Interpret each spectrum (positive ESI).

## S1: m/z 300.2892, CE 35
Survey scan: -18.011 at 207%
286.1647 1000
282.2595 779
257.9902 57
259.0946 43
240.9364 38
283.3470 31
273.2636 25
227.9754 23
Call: Ion formula probably C18H38NO2+. Some main peaks are unassigned, so the spectrum may be mixed. RT = 5379 s

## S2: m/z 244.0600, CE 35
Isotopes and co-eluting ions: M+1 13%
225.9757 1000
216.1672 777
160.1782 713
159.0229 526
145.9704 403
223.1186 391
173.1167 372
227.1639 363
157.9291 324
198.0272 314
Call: Ion formula probably C13H10NO4+. This ion alone may not settle the call. Some main peaks are unassigned, so the spectrum may be mixed. RT = 5228 s

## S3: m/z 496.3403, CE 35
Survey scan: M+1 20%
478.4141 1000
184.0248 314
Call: Ion formula probably C24H51NO7P+. A better scan would help confirm this. Some main peaks are unassigned, so the spectrum may be mixed. RT = 5323 s

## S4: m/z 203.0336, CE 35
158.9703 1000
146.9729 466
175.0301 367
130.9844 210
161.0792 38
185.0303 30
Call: Reads as inorganic or metal-containing ion. Estimated probability 0.65. RT = 5193 s

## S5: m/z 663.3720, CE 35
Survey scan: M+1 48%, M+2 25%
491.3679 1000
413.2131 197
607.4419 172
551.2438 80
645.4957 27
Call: Tentative formulas, best first: C40H55O6S+ 0.17. RT = 5315 s

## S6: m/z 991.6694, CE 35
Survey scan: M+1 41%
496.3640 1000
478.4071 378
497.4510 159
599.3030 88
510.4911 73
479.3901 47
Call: Ion formula probably C48H101N2O14P2+. This ion alone may not settle the call. Estimated probability 0.58. RT = 5376 s.
Peak formulas, by exact mass: 496.3640 C28H50NO6+

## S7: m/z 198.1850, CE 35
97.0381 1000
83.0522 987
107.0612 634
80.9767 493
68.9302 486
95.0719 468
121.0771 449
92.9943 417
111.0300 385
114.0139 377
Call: Ion formula probably C12H24NO+. Some main peaks are unassigned, so the spectrum may be mixed. RT = 5277 s

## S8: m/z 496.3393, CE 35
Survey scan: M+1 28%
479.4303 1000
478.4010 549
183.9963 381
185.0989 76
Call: Ion formula probably C24H51NO7P+. Some main peaks are unassigned, so the spectrum may be mixed. RT = 5328 s

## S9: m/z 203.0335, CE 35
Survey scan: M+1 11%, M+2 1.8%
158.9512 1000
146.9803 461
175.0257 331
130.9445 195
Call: Reads as inorganic or metal-containing ion. Estimated probability 0.80. RT = 5226 s

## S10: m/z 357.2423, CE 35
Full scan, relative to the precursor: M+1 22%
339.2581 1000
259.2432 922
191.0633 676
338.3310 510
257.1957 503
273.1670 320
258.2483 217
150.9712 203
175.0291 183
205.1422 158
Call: Ion formula probably C23H33O3+. Some main peaks are unassigned, so the spectrum may be mixed. RT = 5267 s

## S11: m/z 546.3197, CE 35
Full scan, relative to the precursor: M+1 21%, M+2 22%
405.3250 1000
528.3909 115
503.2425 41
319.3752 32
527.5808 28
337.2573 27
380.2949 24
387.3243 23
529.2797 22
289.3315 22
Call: Tentatively the lipid PE 22:3 (C27H48NO8P, [M+H]+). A better scan would help confirm this. Estimated probability 0.60. RT = 5309 s.
Peak formulas, by exact mass: 405.3250 C25H43NO3+•

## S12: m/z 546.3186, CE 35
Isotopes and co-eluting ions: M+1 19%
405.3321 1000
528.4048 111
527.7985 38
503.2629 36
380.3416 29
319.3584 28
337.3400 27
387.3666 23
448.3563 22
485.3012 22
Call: Ion formula probably C27H49NO8P+. A better scan would help confirm this. RT = 5307 s

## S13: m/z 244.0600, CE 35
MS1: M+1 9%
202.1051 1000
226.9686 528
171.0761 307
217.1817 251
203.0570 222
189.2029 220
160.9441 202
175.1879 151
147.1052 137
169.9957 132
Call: Fragments with one fitting formula: 171.0761 C7H11N2O3+. RT = 5212 s

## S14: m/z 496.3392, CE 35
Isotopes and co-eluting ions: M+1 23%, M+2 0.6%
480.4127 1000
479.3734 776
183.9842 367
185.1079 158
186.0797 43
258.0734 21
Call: Composition C24H51NO7P+; not identified further. Some main peaks are unassigned, so the spectrum may be mixed. RT = 5336 s

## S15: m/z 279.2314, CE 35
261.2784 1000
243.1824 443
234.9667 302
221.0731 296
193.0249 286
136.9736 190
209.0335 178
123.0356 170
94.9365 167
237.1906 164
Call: No confident match or formula. RT = 5251 s

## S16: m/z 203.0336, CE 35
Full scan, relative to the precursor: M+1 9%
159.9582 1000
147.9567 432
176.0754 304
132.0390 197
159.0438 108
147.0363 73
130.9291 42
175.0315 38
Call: Ion formula probably C11H7O4+. A better scan would help confirm this. Some main peaks are unassigned, so the spectrum may be mixed. RT = 5234 s

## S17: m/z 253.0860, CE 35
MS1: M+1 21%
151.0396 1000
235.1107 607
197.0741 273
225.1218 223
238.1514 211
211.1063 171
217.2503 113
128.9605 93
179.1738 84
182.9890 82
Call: Ion formula probably C16H13O3+. Some main peaks are unassigned, so the spectrum may be mixed. RT = 5192 s

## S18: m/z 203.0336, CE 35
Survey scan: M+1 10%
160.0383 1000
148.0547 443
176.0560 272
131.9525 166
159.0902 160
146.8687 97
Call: Ion formula probably C11H7O4+. A better scan would help confirm this. Some main peaks are unassigned, so the spectrum may be mixed. RT = 5236 s

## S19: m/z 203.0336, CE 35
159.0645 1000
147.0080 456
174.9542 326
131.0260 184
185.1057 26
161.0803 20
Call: Reads as inorganic or metal-containing ion. A better scan would help confirm this. Estimated probability 0.78. The spectrum may be mixed. RT = 5259 s

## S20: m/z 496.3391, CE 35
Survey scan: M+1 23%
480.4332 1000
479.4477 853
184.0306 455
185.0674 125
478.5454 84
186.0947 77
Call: Ion formula probably C24H51NO7P+. A better scan would help confirm this. Some main peaks are unassigned, so the spectrum may be mixed. RT = 5338 s

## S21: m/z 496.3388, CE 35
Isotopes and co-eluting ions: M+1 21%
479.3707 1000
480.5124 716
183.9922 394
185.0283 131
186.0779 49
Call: Ion formula probably C24H51NO7P+. Some main peaks are unassigned, so the spectrum may be mixed. RT = 5368 s

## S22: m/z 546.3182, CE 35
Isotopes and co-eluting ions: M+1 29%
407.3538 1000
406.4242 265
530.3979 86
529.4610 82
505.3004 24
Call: Tentative formulas, best first: C27H49NO8P+ 0.37. RT = 5287 s

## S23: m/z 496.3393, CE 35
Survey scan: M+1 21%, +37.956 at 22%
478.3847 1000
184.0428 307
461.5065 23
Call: Ion formula probably C24H51NO7P+. A better scan would help confirm this. Some main peaks are unassigned, so the spectrum may be mixed. RT = 5321 s

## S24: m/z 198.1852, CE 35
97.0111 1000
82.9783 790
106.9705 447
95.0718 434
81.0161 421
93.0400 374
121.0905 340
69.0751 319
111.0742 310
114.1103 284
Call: Ion formula probably C12H24NO+. Some main peaks are unassigned, so the spectrum may be mixed. RT = 5377 s

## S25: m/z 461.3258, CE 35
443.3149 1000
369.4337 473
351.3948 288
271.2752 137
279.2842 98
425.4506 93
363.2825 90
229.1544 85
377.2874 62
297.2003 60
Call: Ion formula probably C28H45O5+. Estimated probability 0.78. The spectrum may be mixed. RT = 5328 s.
Peak formulas, by exact mass: 443.3149 C28H43O4+ (loss of H2O)

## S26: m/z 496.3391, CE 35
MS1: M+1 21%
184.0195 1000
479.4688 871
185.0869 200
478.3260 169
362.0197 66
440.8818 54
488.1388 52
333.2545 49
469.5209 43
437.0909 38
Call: Ion formula probably C24H51NO7P+. A better scan would help confirm this. Some main peaks are unassigned, so the spectrum may be mixed. RT = 5201 s

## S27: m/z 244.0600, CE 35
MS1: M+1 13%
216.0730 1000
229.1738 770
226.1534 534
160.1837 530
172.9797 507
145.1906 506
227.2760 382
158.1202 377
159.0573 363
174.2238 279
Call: Ion formula probably C13H10NO4+. This ion alone may not settle the call. Some main peaks are unassigned, so the spectrum may be mixed. RT = 5230 s

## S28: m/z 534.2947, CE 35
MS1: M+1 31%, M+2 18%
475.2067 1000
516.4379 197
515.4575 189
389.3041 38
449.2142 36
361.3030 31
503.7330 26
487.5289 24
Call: Ion formula probably C24H50KNO7P+. This ion alone may not settle the call. RT = 5383 s

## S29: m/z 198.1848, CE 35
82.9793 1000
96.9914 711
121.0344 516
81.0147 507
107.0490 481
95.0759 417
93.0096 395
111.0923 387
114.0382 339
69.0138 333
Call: Ion formula probably C12H24NO+. Some main peaks are unassigned, so the spectrum may be mixed. RT = 5239 s

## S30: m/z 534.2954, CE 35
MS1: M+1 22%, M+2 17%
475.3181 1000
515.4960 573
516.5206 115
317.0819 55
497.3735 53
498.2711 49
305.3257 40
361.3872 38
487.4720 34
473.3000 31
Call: Ion formula probably C24H50KNO7P+. This ion alone may not settle the call. Some main peaks are unassigned, so the spectrum may be mixed. RT = 5349 s

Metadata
Listed for the study as a whole: Petroselinum crispum, blank sample
Acquired on: LTQ-FT (Thermo Fisher Scientific)
Sample metadata: organism: Petroselinum crispum; treatment: cultivation shelf grown; tissue: shoot; cultivar: Paramount
Data set: LC-MS analysis of parsley
Repository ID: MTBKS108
